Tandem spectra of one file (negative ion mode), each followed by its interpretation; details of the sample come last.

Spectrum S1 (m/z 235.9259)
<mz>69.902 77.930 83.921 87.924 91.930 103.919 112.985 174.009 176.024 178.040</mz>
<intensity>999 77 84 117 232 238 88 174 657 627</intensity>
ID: Likely inorganic or metal-containing ion. This scan alone may not settle the call. Observed at 486 s. Energy setting: 21.5.

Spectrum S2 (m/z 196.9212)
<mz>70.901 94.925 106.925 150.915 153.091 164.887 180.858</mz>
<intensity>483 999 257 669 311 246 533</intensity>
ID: Likely inorganic or metal-containing ion. Observed at 486 s. Energy setting: 21.5.

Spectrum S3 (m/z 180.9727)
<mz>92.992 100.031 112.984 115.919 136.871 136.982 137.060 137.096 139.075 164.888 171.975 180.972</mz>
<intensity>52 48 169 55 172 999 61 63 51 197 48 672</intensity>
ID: Likely inorganic or metal-containing ion. Observed at 486 s. Energy setting: 21.5.

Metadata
Organism: Solanum lycopersicum
Instrument: Thermo Q Exactive Plus Orbitrap
Method: C30 reversed phase, negative mode
Strain: Moneymaker
Treatment: control (no waterlogging)
Material: roots
Extract: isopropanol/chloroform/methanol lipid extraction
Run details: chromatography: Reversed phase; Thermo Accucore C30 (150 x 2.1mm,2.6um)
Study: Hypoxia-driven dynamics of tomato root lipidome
